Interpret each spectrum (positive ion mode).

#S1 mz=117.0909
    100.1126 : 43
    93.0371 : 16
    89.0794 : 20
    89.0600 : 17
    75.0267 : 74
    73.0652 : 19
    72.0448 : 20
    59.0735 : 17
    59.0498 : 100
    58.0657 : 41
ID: Possibly a dimer of the ion at 59.0498. Precursor loses C2H4 to 89.0600. By mass alone: 89.0600 C4H9O2+, 73.0652 C4H9O+, 72.0448 C3H6NO+, 59.0498 C3H7O+, 58.0657 C3H8N+. Often a marker: 89.0600 (polyethylene glycol unit); isomers are possible. Retention 561 s.

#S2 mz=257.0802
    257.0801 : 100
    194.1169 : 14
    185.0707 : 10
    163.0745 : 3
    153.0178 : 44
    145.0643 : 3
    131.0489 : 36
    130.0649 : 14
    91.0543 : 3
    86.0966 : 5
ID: By mass alone: 91.0543 C7H7+, 86.0966 C5H12N+. Retention 551 s.

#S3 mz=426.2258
    243.1742 : 12 [C17H23O+]
    191.1780 : 21
    183.0809 : 11 [C13H11O+]
    145.0645 : 100 [C10H9O+]
    141.0693 : 22 [C11H9+]
    128.0621 : 17 [C10H8+•]
    121.0648 : 15 [C8H9O+]
    117.0700 : 45 [C9H9+]
    95.0859 : 15 [C7H11+]
    91.0547 : 21 [C7H7+]
ID: Ion formula probably C25H32NO5+. Confidence 0.59. Retention 564 s.
Structure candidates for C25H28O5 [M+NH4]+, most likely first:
  C=C1C(=O)OC2C1CCC(COC(=O)C=Cc1ccccc1C)=CCCC1(C)OC21, p=0.07
  C=C1C(=O)OC2C1CCC(COC(=O)C=Cc1ccc(C)cc1)=CCCC1(C)OC21, p=0.03
  other, p=0.90

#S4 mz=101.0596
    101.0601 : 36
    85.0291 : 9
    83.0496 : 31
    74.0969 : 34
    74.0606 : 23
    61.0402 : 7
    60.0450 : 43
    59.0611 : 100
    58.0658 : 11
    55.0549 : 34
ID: Composition C5H9O2+; not identified further. Much of the strong signal is not assigned to this ion. Retention 567 s.

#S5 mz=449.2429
    228.1372 : 41 [C15H18NO+]
    228.1019 : 12 [C14H14NO2+]
    194.1169 : 24 [C11H16NO2+]
    177.0903 : 10 [C11H13O2+]
    134.0961 : 23 [C9H12N+]
    120.0806 : 27 [C8H10N+]
    117.0698 : 32 [C9H9+]
    109.0648 : 100 [C7H9O+]
    109.0285 : 8 [C6H5O2+]
    81.0703 : 9 [C6H9+]
ID: Ion C27H33N2O4+, likely [M+H]+ of C27H32N2O4; structure open. Confidence 0.84. Retention 553 s.

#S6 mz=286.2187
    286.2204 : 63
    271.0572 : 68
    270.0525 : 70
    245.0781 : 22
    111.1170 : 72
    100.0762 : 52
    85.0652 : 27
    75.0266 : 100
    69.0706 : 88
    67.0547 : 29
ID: Tentative formulas, best first: C16H32NOS+ (score 0.51, explains 52%). Top candidate: [M+H]+ of C16H31NOS. If C16H32NOS+: fragment formulas: 111.1170 C8H15+, 100.0762 C5H10NO+, 85.0652 C5H9O+, 75.0266 C3H7S+, 69.0706 C5H9+, 67.0547 C5H7+. Retention 566 s.

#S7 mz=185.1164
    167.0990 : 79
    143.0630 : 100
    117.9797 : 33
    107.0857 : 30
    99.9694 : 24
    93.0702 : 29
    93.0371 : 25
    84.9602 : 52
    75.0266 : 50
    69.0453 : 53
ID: By mass alone: 107.0857 C8H11+, 93.0702 C7H9+. Retention 546 s.

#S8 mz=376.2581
    376.2577 : 100 [C21H34N3O3+ precursor]
    358.2464 : 3
    316.0703 : 7
    303.1877 : 2
    302.1853 : 14 [C17H24N3O2+ loss of C4H10O]
    294.1887 : 1
    293.1839 : 9
    292.2011 : 4 [C16H26N3O2+ loss of C5H8O]
    275.1750 : 1 [C16H23N2O2+]
    209.1279 : 4 [C11H17N2O2+]
ID: [M+H]+ of C21H33N3O3; best candidate, uncertain: CC(C)(C)C(=O)Nc1cc(NC(=O)C(C)(C)C)cc(NC(=O)C(C)(C)C)c1. Confidence 0.53. Retention 553 s.
Structure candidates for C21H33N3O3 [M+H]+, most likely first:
  CC(C)(C)C(=O)Nc1cc(NC(=O)C(C)(C)C)cc(NC(=O)C(C)(C)C)c1, p=0.53
  CC(C)CC(=O)Nc1cc(NC(=O)C(C)(C)C)cc(NC(=O)C(C)(C)C)c1, p=0.04
  other, p=0.43

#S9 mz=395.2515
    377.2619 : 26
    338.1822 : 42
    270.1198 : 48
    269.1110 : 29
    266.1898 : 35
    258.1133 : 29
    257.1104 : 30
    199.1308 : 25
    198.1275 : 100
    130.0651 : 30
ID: Possibly a dimer of the ion at 198.1275. By mass alone: 130.0651 C9H8N+. Often a marker: 130.0651 (indole methylene); isomers are possible. Retention 558 s.

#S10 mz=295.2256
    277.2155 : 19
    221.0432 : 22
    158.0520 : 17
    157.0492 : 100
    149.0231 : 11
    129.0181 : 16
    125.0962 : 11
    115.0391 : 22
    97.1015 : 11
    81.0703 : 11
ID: Composition C18H31O3+; not identified further. A better scan would help confirm this. Much of the strong signal is not assigned to this ion. Retention 564 s.

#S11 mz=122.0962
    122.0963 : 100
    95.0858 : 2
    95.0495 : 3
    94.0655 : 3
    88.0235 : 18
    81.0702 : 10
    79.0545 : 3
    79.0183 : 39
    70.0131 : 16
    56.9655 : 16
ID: Composition C8H12N+; not identified further. A better scan would help confirm this. Retention 556 s.

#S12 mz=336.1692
    336.1688 : 100 [C20H22N3O2+ precursor]
    321.1451 : 14
    308.1740 : 10
    293.1255 : 12
    283.1432 : 73 [C17H19N2O2+ loss of C3H3N]
    268.1069 : 11 [C15H14N3O2+ loss of C5H8]
    265.1328 : 15 [C17H17N2O+ loss of C3H5NO]
    255.1484 : 46 [C16H19N2O+ loss of C4H3NO]
    237.1381 : 14 [C16H17N2+ loss of C4H5NO2]
    210.1272 : 14 [C15H16N+]
ID: Ion C20H22N3O2+, likely [M+H]+ of C20H21N3O2; structure open. A better scan would help confirm this. Confidence 0.71. Retention 552 s.
Structure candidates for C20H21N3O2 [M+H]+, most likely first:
  C=CC(C)(C)c1[nH]c2ccccc2c1C=c1[nH]c(=O)c(=CC)[nH]c1=O, p=0.13
  other, p=0.87

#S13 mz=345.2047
    304.2293 : 34
    299.0543 : 19
    289.1426 : 19 [C17H21O4+ loss of C4H8]
    286.2189 : 32
    261.1118 : 22 [C15H17O4+ loss of C6H12]
    243.1011 : 100 [C15H15O3+]
    225.0905 : 14
    215.1062 : 27 [C14H15O2+]
    201.0542 : 88 [C12H9O3+]
    75.0266 : 54
ID: Ion C21H29O4+, likely [M+H]+ of C21H28O4; structure open. Confidence 0.82. Retention 564 s.

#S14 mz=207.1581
    125.9863 : 30
    107.0857 : 11 [C8H11+]
    104.9943 : 6
    90.0227 : 7
    84.9600 : 88
    78.9165 : 7
    73.0652 : 100 [C4H9O+]
    67.9892 : 6
    59.0497 : 19 [C3H7O+]
ID: Ion C10H23O4+, likely [M+H]+ of C10H22O4; structure open. Class: Organooxygen compounds. A better scan would help confirm this. Confidence 0.89. Retention 555 s.
Structure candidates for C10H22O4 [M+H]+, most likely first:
  COCC(C)OCC(C)OCC(C)O, p=0.39
  2-[2-(2-methoxypropoxy)propoxy]propan-1-ol, COC(C)COC(C)COC(C)CO, p=0.09
  2-[1-(1-methoxypropan-2-yloxy)propan-2-yloxy]propan-1-ol, COCC(C)OCC(C)OC(C)CO, p=0.03
  1-[1-(2-methoxypropoxy)propan-2-yloxy]propan-2-ol, COC(C)COCC(C)OCC(C)O, p=0.03
  other, p=0.46

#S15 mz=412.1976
    412.1995 : 100 [C24H27N3NaO2+ precursor]
    319.0588 : 9
    270.1227 : 9 [C15H16N3O2+]
    198.1276 : 13 [C14H16N+]
    155.0106 : 10
    145.0646 : 15 [C10H9O+]
    115.0756 : 43 [C6H11O2+]
    109.1017 : 9 [C8H13+]
    100.1121 : 9 [C6H14N+]
    81.0703 : 14 [C6H9+]
ID: Ion C24H27N3NaO2+, likely [M+Na]+ of C24H27N3O2; structure open. Class: Indoles and derivatives. This ion alone may not settle the call. Confidence 0.87. Retention 567 s.

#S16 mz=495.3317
    422.2433 : 51 [C25H32N3O3+ loss of C4H11N]
    406.2483 : 35 [C25H32N3O2+ loss of C4H11NO]
    354.1796 : 100 [C20H24N3O3+]
    350.2466 : 47
    338.1848 : 51 [C20H24N3O2+]
    336.1690 : 18 [C20H22N3O2+]
    295.1921 : 16 [C18H23N4+]
    282.1844 : 63 [C19H24NO+]
    264.1741 : 16 [C19H22N+]
    214.1222 : 44 [C14H16NO+]
ID: Tentatively 29-hydroxyechinulin, C=CC(C)(C)c1[nH]c2c(CC=C(C)CO)cc(CC=C(C)C)cc2c1CC1NC(=O)C(C)NC1=O or a related isomer (C29H39N3O3, [M+NH4]+). Confidence 0.51. Retention 559 s.
Structure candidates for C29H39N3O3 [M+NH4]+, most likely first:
  29-hydroxyechinulin, C=CC(C)(C)c1[nH]c2c(CC=C(C)CO)cc(CC=C(C)C)cc2c1CC1NC(=O)C(C)NC1=O, p=0.11
  other, p=0.89

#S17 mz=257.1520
    257.1554 : 6 [C17H21O2+ precursor]
    212.1636 : 18
    201.0905 : 100 [C13H13O2+ loss of C4H8]
    185.0710 : 18
    173.0598 : 7 [C11H9O2+ loss of C6H12]
    163.0750 : 24 [C10H11O2+ loss of C7H10]
    139.1110 : 8 [C9H15O+]
    131.0494 : 7 [C9H7O+]
    130.0649 : 10
    125.0672 : 16
ID: Ion formula probably C17H21O2+. A better scan would help confirm this. Confidence 0.88. Retention 566 s.
Structure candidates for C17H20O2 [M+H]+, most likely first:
  3-phenyladamantane-1-carboxylic acid, O=C(O)C12CC3CC(C1)CC(c1ccccc1)(C3)C2, p=0.11
  (1-phenyl-2-adamantyl) formate, O=COC1C2CC3CC(C2)CC1(c1ccccc1)C3, p=0.05
  other, p=0.84

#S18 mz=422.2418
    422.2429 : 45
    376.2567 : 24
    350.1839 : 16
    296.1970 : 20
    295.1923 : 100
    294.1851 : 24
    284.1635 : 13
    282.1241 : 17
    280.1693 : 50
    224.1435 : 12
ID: Unknown. Retention 559 s.

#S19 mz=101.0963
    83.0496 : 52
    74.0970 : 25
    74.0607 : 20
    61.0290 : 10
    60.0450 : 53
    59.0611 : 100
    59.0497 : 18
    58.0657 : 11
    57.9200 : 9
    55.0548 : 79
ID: Ion C6H13O+, likely [M+H]+ of C6H12O; structure open. Much of the strong signal is not assigned to this ion. Retention 556 s.

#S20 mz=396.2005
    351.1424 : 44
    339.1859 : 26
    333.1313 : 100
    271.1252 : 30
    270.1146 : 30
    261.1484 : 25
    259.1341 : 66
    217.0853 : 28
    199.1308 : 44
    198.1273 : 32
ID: Composition C20H30NO7+; not identified further. Retention 560 s.

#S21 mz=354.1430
    217.1050 : 5
    216.1013 : 100 [C13H14NO2+]
    165.0294 : 4
    160.0759 : 4
    146.0232 : 5
    120.0444 : 21 [C7H6NO+]
    103.0757 : 9 [C5H11O2+]
    95.0858 : 3
    69.0705 : 85 [C5H9+]
    59.0498 : 3
ID: Ion formula probably C19H20N3O4+. Confidence 0.58. Retention 554 s.

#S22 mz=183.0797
    183.0799 : 26 [C13H11O+ precursor]
    141.9585 : 5
    127.0153 : 5
    113.9637 : 27
    106.0370 : 5
    105.0336 : 100 [C7H5O+ benzoyl]
    98.9846 : 17
    95.0860 : 5
    83.0496 : 8 [C5H7O+]
    69.0341 : 22 [C4H5O+]
ID: [M+H]+ of C13H10O, probably Benzophenone, O=C(c1ccccc1)c1ccccc1. Confidence 0.80. Retention 561 s.
Structure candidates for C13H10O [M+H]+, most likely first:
  Benzophenone, O=C(c1ccccc1)c1ccccc1, p=0.80
  1-phenylhepta-3,5-diyn-1-one, CC#CC#CCC(=O)c1ccccc1, p=0.04
  other, p=0.16

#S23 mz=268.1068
    268.1071 : 100 [C15H14N3O2+ precursor]
    240.1125 : 17 [C14H14N3O+ loss of CO]
    225.0650 : 3
    216.0839 : 8
    215.0809 : 85 [C12H11N2O2+ loss of C3H3N]
    197.0703 : 27 [C12H9N2O+ loss of C3H5NO]
    187.0859 : 28 [C11H11N2O+ loss of C4H3NO]
    170.0833 : 6
    169.0757 : 10 [C11H9N2+ loss of C4H5NO2]
    98.9842 : 10
ID: Ion formula probably C15H14N3O2+. Confidence 0.58. Retention 553 s.

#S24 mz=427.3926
    313.2725 : 25
    243.1737 : 44 [C17H23O+]
    191.1792 : 100 [C14H23+]
    163.1478 : 29 [C12H19+]
    151.0390 : 27
    149.1324 : 26 [C11H17+]
    137.1325 : 46 [C10H17+]
    109.1014 : 32 [C8H13+]
    95.0859 : 59 [C7H11+]
    81.0703 : 31 [C6H9+]
ID: Ion C30H51O+, likely [M+H]+ of C30H50O; structure open. Confidence 0.87. Retention 561 s.
Structure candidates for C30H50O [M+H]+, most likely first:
  Friedelin, CC1C(=O)CCC2C1(C)CCC1C2(C)CCC2(C)C3CC(C)(C)CCC3(C)CCC12C, p=0.48
  Germanicol, CC1(C)C=C2C3CCC4C5(C)CCC(O)C(C)(C)C5CCC4(C)C3(C)CCC2(C)CC1, p=0.08
  CC1C(=O)CCC2C1(C)CCC1(C)C3(C)CCC4(C)CCC(C)(C)CC4C3CCC21C, p=0.05
  CC1CC(C)(C)CC2C1CCC1(C)C3CCC4(C)C(C)C(=O)CCC4C3(C)CCC21C, p=0.03
  other, p=0.36

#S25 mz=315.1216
    315.1210 : 11 [C18H19O5+ precursor]
    298.0431 : 11
    297.0384 : 100
    273.1106 : 12
    255.1011 : 9 [C16H15O3+ loss of C2H4O2]
    187.1116 : 5 [C13H15O+]
    149.0594 : 99 [C9H9O2+]
    105.0336 : 14 [C7H5O+]
    92.0576 : 9
    91.0545 : 14 [C7H7+]
ID: Ion formula probably C18H19O5+. Confidence 0.61. Retention 566 s.
Structure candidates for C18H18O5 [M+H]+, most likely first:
  Diethylene glycol dibenzoate, O=C(OCCOCCOC(=O)c1ccccc1)c1ccccc1, p=0.36
  other, p=0.64

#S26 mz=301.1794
    301.1787 : 11 [C19H25O3+ precursor]
    246.1202 : 6
    245.1167 : 100 [C15H17O3+ loss of C4H8]
    187.0762 : 5 [C12H11O2+]
    175.0388 : 16 [C10H7O3+]
    161.0594 : 4
    113.0598 : 4 [C6H9O2+]
    106.0371 : 11
    105.0336 : 16 [C7H5O+]
    95.0855 : 4 [C7H11+]
ID: [M+H]+ of C19H24O3; best candidate, uncertain: CCCC=CC=Cc1c(O)cc(C=CC(C)C)c(O)c1C=O. Confidence 0.68. Retention 547 s.
Structure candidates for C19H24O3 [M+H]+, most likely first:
  CCCC=CC=Cc1c(O)cc(C=CC(C)C)c(O)c1C=O, p=0.68
  other, p=0.32

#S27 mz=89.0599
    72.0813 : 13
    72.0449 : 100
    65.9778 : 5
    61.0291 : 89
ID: Ion formula probably C4H9O2+. May be an in-source fragment. Much of the strong signal is not assigned to this ion. Retention 559 s.

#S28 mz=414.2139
    414.2145 : 100 [C21H33KN3O3+ precursor]
    395.2561 : 5
    119.0854 : 42 [C9H11+]
    119.0490 : 7 [C8H7O+]
    79.9558 : 5
    74.1043 : 4
    64.0030 : 3
ID: Ion formula probably C21H33KN3O3+. This ion alone may not settle the call. Confidence 0.70. Retention 552 s.

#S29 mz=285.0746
    285.0748 : 100 [C16H13O5+ precursor]
    271.0546 : 2
    270.0514 : 15 [C15H10O5+•]
    257.0800 : 1
    67.0547 : 1 [C5H7+]
ID: Ion C16H13O5+, likely [M+H]+ of C16H12O5; structure open. Confidence 0.78. Retention 562 s.
Structure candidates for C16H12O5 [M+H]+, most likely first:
  Galangin 3-methyl ether, COc1c(-c2ccccc2)oc2cc(O)cc(O)c2c1=O, p=0.30
  wogonin, COc1c(O)cc(O)c2c(=O)cc(-c3ccccc3)oc12, p=0.03
  other, p=0.67

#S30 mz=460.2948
    332.2358 : 14 [C24H30N+]
    265.1775 : 9
    264.1742 : 69 [C19H22N+]
    238.1221 : 17 [C16H16NO+]
    196.1117 : 13 [C14H14N+]
    194.1173 : 17 [C11H16NO2+]
    134.0962 : 16 [C9H12N+]
    120.0525 : 12
    119.0492 : 100 [C8H7O+]
    117.0700 : 25 [C9H9+]
ID: Ion C29H38N3O2+, likely [M+H]+ of C29H37N3O2; structure open. Confidence 0.80. Retention 556 s.

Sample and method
Listed for the study as a whole: Bacteria, Fungi
Acquired on: Q Exactive Plus
Setting: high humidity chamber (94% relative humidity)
Material: building material coupon swab
Study: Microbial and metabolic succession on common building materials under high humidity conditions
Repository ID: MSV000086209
